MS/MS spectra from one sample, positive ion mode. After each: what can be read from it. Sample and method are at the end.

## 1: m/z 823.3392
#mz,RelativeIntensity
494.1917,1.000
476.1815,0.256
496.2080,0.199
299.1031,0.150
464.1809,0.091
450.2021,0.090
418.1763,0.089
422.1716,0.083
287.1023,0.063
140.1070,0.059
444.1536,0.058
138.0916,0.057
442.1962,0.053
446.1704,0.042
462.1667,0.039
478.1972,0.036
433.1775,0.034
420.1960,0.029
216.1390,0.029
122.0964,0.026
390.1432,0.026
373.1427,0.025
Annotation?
Small ions: 140.1070 C8H14NO+, 138.0916 C8H12NO+. No confident formula. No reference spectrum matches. Observed at 336 s.

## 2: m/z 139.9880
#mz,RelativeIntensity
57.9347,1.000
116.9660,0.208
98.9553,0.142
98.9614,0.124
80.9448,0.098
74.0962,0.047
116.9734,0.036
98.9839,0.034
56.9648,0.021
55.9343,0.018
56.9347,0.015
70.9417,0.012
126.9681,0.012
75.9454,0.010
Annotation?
Reads as inorganic or metal-containing ion. Observed at 332 s.

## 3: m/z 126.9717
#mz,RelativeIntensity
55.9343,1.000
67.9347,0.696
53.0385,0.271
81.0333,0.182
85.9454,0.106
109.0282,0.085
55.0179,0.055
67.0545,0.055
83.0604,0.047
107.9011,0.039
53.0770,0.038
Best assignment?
Probably not a sample metabolite as such: iron adduct ion, FeC3H5NO+. Observed at 335 s.

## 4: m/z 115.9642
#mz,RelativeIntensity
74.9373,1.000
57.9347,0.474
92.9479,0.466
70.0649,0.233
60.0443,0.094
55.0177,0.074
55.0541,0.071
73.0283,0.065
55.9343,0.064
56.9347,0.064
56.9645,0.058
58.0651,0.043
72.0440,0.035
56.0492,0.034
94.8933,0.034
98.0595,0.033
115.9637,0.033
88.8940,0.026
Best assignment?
Probably not a sample metabolite as such: nickel adduct ion, NiC2H4NO+. Observed at 349 s.

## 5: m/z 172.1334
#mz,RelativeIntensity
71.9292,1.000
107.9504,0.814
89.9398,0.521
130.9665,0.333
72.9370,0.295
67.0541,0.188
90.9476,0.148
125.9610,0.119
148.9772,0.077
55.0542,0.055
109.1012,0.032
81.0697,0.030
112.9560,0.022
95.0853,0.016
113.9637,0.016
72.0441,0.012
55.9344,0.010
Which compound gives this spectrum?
Ion formula probably C9H18NO2+. The call may need more than this one scan. Some main peaks are unassigned, so the spectrum may be mixed. Observed at 345 s.

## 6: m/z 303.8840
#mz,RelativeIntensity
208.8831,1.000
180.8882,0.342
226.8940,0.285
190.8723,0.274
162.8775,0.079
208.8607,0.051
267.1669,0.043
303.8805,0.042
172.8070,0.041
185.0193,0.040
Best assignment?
Reads as inorganic or metal-containing ion. Observed at 320 s.

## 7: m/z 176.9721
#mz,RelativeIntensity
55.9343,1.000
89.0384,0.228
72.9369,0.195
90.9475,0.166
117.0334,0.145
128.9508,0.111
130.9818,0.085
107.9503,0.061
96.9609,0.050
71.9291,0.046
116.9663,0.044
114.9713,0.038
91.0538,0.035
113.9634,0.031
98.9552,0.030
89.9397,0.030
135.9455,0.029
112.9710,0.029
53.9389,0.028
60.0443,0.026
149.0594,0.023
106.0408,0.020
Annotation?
Reads as inorganic or metal-containing ion. Observed at 322 s.

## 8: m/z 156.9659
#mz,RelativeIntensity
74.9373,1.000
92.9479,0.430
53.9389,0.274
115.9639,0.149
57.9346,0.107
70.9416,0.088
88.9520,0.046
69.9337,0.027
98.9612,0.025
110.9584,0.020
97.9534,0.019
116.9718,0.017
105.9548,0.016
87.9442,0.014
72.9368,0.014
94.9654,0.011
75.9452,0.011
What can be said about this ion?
Reads as inorganic or metal-containing ion. Observed at 318 s.

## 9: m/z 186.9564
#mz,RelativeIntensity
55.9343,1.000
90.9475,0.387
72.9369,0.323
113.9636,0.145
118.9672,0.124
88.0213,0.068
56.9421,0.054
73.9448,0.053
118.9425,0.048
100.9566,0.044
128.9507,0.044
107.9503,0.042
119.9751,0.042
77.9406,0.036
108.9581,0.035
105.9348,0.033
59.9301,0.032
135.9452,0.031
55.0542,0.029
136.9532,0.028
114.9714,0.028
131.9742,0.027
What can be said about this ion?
Reads as inorganic or metal-containing ion. Observed at 326 s.

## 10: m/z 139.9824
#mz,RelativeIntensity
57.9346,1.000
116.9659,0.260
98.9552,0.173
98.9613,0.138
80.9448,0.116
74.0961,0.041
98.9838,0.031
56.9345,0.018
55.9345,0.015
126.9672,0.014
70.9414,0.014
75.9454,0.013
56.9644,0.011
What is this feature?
Reads as inorganic or metal-containing ion. Observed at 321 s.

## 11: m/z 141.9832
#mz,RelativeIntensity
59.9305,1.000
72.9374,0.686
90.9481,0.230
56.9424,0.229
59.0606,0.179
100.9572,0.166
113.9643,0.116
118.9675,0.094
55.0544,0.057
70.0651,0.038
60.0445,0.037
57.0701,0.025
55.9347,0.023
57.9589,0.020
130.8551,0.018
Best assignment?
Reads as inorganic or metal-containing ion. Observed at 326 s.

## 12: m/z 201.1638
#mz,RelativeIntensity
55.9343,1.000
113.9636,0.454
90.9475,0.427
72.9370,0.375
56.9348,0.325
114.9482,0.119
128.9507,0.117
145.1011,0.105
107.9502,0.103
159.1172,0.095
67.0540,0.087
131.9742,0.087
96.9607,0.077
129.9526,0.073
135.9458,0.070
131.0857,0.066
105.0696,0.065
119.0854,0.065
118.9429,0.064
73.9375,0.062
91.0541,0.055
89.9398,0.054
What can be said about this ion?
Ion formula probably C15H21+. Some main peaks are unassigned, so the spectrum may be mixed. Observed at 343 s.

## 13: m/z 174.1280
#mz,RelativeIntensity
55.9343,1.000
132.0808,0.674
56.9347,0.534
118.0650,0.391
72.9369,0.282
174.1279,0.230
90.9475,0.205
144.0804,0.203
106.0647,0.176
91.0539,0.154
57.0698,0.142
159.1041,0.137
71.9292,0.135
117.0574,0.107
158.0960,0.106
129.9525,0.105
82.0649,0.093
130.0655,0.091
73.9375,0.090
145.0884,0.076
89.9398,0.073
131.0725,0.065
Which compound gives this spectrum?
Ion C12H16N+, likely [M+H]+ of C12H15N; structure open. Observed at 352 s.

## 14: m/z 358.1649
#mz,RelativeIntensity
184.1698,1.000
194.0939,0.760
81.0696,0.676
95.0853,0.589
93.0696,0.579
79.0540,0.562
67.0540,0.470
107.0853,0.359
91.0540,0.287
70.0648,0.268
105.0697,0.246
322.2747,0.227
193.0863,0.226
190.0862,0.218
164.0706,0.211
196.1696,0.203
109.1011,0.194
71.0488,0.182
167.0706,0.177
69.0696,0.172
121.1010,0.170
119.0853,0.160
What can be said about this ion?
Ion formula probably C20H24NO5+. Observed at 323 s.
Peak formulas, by exact mass: 194.0939 C11H14O3+•; 193.0863 C11H13O3+; 190.0862 C11H12NO2+; 167.0706 C9H11O3+; 164.0706 C9H10NO2+; 121.1010 C9H13+; 119.0853 C9H11+; 109.1011 C8H13+; 107.0853 C8H11+; 105.0697 C8H9+; 95.0853 C7H11+; 93.0696 C7H9+; 91.0540 C7H7+; 81.0696 C6H9+; 79.0540 C6H7+; 71.0488 C4H7O+; 70.0648 C4H8N+; 69.0696 C5H9+; 67.0540 C5H7+

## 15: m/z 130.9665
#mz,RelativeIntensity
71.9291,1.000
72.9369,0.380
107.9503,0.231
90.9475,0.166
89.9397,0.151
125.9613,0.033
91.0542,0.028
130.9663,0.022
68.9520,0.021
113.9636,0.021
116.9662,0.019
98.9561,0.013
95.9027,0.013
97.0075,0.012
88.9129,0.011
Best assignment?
Reads as inorganic or metal-containing ion. Observed at 335 s.

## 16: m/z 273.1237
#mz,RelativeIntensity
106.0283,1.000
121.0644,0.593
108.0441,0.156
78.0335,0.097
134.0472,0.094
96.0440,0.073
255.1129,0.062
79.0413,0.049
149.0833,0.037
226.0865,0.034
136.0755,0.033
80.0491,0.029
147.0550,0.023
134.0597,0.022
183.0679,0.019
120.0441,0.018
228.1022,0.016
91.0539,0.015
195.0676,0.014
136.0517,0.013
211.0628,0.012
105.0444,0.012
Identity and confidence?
Tentatively COc1ccc(C(O)CNC(=O)c2cccnc2)cc1 or a related isomer (C15H16N2O3, [M+H]+). Class: Pyridines and derivatives. Observed at 336 s.
Structure candidates for C15H16N2O3 [M+H]+, most likely first: COc1ccc(C(O)CNC(=O)c2cccnc2)cc1 0.33; none of these 0.67
Peak formulas, by exact mass: 255.1129 C15H15N2O2+ (H2O lost); 121.0644 C8H9O+; 108.0441 C6H6NO+; 106.0283 C6H4NO+; 96.0440 C5H6NO+; 78.0335 C5H4N+

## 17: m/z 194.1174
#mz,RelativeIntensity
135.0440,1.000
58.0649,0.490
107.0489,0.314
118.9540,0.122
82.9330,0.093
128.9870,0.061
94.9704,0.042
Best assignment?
Tentatively (4-carboxyphenyl)methyl-trimethylazanium, C[N+](C)(C)Cc1ccc(C(=O)O)cc1 or a related isomer (C11H16NO2, [M]+). Observed at 319 s.
Structure candidates for C11H16NO2 [M]+, most likely first: (4-carboxyphenyl)methyl-trimethylazanium, C[N+](C)(C)Cc1ccc(C(=O)O)cc1 0.47; (3-carboxyphenyl)methyl-trimethylazanium, C[N+](C)(C)Cc1cccc(C(=O)O)c1 0.06; none of these 0.47
Peak formulas, by exact mass: 135.0440 C8H7O2+ (C3H9N lost); 107.0489 C7H7O+ (C4H9NO lost); 58.0649 C3H8N+

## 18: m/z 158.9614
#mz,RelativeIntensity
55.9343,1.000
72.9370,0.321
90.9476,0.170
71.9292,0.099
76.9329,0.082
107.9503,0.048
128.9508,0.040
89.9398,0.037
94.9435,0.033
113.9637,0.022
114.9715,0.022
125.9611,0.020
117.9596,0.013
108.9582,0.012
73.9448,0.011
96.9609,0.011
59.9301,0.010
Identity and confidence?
Reads as inorganic or metal-containing ion. Observed at 328 s.

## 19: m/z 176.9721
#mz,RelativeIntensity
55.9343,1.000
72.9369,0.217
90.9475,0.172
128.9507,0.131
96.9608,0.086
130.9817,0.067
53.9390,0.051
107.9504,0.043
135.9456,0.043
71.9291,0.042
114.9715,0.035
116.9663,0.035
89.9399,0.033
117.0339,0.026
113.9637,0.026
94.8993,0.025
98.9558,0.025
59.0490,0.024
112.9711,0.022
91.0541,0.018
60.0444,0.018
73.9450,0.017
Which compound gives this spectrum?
Reads as inorganic or metal-containing ion. Observed at 348 s.

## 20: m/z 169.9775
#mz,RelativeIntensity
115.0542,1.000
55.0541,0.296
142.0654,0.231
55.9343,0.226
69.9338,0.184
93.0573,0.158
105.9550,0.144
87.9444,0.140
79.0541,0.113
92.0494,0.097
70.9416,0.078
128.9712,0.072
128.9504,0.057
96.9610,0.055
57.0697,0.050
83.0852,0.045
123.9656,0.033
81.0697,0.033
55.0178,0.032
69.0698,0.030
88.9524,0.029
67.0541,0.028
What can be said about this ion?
Reads as inorganic or metal-containing ion. A better scan would help confirm this. Observed at 344 s.

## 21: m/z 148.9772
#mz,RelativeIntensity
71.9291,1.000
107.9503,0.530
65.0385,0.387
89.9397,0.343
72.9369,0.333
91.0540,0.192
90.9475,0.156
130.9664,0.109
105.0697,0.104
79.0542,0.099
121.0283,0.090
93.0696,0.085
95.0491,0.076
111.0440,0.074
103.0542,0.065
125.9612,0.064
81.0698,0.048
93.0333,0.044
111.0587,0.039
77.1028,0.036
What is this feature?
Reads as inorganic or metal-containing ion. Observed at 335 s.

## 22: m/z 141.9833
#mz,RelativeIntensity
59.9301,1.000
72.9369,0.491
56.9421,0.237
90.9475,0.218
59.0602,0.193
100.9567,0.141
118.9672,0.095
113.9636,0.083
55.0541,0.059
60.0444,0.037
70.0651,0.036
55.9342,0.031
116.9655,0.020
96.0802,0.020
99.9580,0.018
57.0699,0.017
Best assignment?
Reads as inorganic or metal-containing ion. Observed at 347 s.

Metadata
Source: Piper
MS platform: Orbitrap ID-X
Preparation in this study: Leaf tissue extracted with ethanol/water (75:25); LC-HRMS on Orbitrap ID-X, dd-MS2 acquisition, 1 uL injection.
Material: leaf
Extract: ethanol/water 75:25
Method: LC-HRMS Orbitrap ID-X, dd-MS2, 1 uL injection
Project: Piper Plants LC-HRMS Screening
